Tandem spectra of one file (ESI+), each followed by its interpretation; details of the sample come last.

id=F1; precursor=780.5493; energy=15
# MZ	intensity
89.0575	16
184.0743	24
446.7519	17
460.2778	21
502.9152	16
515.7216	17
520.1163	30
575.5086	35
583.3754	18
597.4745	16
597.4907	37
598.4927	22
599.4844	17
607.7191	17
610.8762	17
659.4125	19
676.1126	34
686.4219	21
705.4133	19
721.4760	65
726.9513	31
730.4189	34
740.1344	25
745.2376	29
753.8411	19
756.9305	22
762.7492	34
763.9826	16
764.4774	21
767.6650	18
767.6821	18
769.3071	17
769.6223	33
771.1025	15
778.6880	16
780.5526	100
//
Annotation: Ion formula probably C42H80NNaO8P+. The spectrum may be mixed. Elutes at 11.3 min.

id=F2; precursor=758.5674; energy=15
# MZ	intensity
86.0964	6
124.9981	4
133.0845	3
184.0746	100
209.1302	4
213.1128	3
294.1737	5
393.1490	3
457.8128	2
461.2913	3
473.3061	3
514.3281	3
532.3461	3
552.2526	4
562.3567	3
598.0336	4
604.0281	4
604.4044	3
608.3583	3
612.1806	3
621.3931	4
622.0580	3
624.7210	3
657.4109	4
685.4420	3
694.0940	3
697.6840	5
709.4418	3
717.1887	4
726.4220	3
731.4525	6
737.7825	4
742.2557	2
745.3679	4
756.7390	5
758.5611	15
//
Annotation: C42H81NO8P+; most likely C42H80NO8P as [M+H]+. No structure assigned. Likely class: Glycerophospholipids. Confidence 0.77. The spectrum may be mixed. Elutes at 11.3 min.
Peak assignments: 86.0964: C5H12N+; 184.0746: C5H15NO4P+; 209.1302: C9H22O3P+

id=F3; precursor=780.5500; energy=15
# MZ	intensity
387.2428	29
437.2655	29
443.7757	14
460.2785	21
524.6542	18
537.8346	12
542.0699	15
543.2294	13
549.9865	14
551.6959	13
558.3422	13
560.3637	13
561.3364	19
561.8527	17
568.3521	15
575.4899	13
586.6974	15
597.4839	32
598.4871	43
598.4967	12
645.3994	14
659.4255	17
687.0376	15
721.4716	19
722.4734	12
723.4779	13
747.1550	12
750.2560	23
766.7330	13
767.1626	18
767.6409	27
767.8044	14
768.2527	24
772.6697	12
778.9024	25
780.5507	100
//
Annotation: Tentatively the lipid PC 34:2 (C42H80NO8P, [M+Na]+). The spectrum may be mixed. Elutes at 11.4 min.

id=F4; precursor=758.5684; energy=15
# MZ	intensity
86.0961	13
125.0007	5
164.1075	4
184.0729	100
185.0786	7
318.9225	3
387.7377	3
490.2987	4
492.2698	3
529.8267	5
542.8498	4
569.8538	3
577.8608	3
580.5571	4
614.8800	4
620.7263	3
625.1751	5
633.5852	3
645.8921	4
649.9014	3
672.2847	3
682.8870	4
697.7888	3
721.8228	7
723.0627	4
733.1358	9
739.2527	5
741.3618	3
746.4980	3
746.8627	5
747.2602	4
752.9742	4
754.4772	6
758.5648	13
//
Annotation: C42H81NO8P+; most likely C42H80NO8P as [M+H]+. No structure assigned. Likely class: Glycerophospholipids. Confidence 0.93. The spectrum may be mixed. Elutes at 11.4 min.
Peak assignments: 86.0961: C5H12N+; 125.0007: C2H6O4P+; 164.1075: C10H14NO+; 184.0729: C9H12O4+•; 758.5648: precursor

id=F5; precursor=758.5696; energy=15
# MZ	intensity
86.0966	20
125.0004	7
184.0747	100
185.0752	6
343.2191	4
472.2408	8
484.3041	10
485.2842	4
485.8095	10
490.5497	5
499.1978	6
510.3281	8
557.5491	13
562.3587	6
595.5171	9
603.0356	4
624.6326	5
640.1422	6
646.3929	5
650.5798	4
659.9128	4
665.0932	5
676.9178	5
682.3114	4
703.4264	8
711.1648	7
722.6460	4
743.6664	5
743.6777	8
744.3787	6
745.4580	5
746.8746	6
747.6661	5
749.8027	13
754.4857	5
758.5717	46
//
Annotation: Composition C42H81NO8P+; not identified further. Likely class: Glycerophospholipids. Confidence 0.95. The spectrum may be mixed. Elutes at 11.5 min.
Peak assignments: 86.0966: C5H12N+; 125.0004: C2H6O4P+; 184.0747: C5H15NO4P+; 484.3041: C22H47NO8P+; 758.5717: precursor

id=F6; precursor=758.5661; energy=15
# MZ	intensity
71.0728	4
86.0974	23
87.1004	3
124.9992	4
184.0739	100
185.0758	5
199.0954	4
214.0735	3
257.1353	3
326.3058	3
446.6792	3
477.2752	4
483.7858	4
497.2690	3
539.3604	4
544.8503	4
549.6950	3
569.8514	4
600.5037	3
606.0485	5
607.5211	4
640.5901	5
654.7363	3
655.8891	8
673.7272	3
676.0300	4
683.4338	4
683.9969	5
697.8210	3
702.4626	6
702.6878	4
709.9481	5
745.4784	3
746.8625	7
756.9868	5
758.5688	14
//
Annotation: Composition C42H81NO8P+; not identified further. Likely class: Glycerophospholipids. Confidence 0.94. The spectrum may be mixed. Elutes at 11.6 min.
Peak assignments: 86.0974: C5H12N+; 184.0739: C5H15NO4P+; 640.5901: C39H78NO5+ (C3H3O3P lost); 758.5688: precursor

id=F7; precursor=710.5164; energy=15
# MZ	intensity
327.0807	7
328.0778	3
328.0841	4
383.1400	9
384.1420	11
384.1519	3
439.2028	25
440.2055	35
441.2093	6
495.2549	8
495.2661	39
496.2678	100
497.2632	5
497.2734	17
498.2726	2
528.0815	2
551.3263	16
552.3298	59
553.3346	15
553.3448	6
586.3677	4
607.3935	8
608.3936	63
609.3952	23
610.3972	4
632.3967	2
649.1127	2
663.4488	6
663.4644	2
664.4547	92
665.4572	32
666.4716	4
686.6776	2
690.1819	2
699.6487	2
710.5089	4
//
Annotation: Tentative formulas, best first: C40H72NO9+, score 0.08. Elutes at 11.8 min.

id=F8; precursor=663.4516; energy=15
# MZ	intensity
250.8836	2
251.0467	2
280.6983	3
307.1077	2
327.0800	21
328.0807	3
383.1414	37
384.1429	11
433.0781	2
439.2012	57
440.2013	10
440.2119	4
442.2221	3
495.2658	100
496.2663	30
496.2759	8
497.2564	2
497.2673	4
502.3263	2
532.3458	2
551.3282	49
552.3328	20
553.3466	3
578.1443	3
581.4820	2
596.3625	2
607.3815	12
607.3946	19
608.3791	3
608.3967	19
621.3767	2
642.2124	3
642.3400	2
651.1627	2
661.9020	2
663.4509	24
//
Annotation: [M+H]+ of C42H63O4P, probably Tris(2,4-di-tert-butylphenyl)phosphate, CC(C)(C)c1ccc(OP(=O)(Oc2ccc(C(C)(C)C)cc2C(C)(C)C)Oc2ccc(C(C)(C)C)cc2C(C)(C)C)c(C(C)(C)C)c1. Elutes at 11.9 min.

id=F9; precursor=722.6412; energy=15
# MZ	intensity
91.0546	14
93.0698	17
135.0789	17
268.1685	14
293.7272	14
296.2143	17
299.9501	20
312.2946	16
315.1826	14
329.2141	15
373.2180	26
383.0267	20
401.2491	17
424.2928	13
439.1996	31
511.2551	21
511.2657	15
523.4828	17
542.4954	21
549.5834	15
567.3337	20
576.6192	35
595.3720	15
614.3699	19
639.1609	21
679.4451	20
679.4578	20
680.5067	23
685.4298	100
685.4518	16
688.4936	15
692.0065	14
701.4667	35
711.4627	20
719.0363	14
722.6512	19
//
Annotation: Not annotated. The spectrum may be mixed. Elutes at 12.1 min.

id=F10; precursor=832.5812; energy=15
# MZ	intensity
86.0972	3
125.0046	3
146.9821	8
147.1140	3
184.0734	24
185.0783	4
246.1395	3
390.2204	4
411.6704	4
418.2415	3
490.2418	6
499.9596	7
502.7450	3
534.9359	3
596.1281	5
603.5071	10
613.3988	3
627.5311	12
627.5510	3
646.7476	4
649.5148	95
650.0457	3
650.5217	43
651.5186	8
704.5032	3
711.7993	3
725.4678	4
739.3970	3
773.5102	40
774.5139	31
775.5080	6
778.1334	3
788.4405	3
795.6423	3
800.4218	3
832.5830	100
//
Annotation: Ion formula probably C46H84NNaO8P+. Likely class: Glycerophospholipids. Confidence 0.77. Elutes at 12.2 min.
Peak assignments: 146.9821: C2H5NaO4P+; 773.5102: C43H75NaO8P+ (C3H9N lost); 832.5830: precursor

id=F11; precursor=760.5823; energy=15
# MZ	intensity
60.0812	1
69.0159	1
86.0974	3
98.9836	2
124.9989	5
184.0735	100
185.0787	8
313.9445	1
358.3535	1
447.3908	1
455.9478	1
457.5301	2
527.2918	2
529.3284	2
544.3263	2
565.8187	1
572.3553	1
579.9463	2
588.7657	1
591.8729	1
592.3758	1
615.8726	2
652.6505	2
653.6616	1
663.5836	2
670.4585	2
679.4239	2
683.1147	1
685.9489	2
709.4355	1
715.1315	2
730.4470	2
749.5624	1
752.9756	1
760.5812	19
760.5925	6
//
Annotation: C42H83NO8P+; most likely C42H82NO8P as [M+H]+. No structure assigned. Likely class: Glycerophospholipids. This scan alone may not settle the call. Confidence 0.87. The spectrum may be mixed. Elutes at 12.2 min.
Peak assignments: 184.0735: C5H15NO4P+; 760.5812: precursor; 760.5925: precursor

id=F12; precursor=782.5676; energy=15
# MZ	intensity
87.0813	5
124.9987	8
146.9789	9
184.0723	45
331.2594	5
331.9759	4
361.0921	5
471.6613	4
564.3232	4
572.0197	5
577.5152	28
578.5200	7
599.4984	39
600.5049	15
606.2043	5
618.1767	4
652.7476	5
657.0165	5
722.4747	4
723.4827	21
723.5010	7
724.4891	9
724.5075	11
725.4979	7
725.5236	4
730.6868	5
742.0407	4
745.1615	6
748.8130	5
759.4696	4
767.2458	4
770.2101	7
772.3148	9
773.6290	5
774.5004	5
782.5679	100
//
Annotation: Ion formula probably C42H82NNaO8P+. Another ion of the same compound would help confirm this. The spectrum may be mixed. Elutes at 12.2 min.

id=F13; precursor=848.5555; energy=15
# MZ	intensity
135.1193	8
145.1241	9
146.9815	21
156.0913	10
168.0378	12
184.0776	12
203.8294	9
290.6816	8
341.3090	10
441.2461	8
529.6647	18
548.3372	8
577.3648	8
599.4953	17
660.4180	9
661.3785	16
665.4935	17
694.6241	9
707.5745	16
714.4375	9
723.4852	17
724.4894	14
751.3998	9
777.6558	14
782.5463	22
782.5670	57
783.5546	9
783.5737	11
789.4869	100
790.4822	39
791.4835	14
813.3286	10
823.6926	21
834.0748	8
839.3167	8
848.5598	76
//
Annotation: Probably PC 38:4, C46H84NO8P, as [M+K]+. Another ion of the same compound would help confirm this. Confidence 0.75. The spectrum may be mixed. Elutes at 12.2 min.
Peak assignments: 341.3090: C24H39N+•; 577.3648: C28H59KO7P+; 660.4180: C36H64KNO5P+ (C10H20O3 lost); 782.5463: C42H82KNO7P+ (C4H2O lost); 789.4869: C43H75KO8P+ (C3H9N lost); 790.4822: C42H74KNO8P+ (C4H10 lost); 848.5598: precursor

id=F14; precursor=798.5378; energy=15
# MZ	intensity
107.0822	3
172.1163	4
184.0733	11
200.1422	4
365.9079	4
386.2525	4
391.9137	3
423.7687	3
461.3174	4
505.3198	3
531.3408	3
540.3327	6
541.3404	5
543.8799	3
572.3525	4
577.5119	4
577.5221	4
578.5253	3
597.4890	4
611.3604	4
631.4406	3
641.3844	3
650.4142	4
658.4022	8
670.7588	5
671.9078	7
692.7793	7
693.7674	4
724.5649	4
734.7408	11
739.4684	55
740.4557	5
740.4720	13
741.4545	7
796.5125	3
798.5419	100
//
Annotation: Losses from the precursor: C3H9N to 739.4684. The spectrum may be mixed. Elutes at 12.3 min.

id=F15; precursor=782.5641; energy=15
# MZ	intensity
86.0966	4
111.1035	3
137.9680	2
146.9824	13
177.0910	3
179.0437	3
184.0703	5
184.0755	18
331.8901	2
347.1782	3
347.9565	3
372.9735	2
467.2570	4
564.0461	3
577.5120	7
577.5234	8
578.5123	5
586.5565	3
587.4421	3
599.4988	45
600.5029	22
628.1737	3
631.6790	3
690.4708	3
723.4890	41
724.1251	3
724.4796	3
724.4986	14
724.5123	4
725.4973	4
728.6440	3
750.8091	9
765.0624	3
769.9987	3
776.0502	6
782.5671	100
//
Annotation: C42H82NNaO8P+; most likely C42H82NO8P as [M+Na]+. No structure assigned. Likely class: Glycerophospholipids. Confidence 0.84. Elutes at 12.4 min.
Peak assignments: 86.0966: C5H12N+; 146.9824: C2H5NaO4P+; 177.0910: C11H13O2+; 184.0755: C12H10NO+; 578.5123: C34H69NNaO4+; 587.4421: C31H65NaO6P+ (C11H17NO2 lost); 782.5671: precursor

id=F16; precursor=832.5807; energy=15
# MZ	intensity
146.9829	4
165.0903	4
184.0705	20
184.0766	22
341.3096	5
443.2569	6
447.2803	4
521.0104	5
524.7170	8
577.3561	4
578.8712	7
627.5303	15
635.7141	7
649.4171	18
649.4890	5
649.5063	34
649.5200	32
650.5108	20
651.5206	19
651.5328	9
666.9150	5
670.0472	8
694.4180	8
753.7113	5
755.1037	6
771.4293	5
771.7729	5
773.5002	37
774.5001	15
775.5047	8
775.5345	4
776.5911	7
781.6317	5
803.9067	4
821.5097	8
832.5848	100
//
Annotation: Ion formula probably C46H84NNaO8P+. Elutes at 12.5 min.

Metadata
Acquired on: Waters SYNAPT G2-S
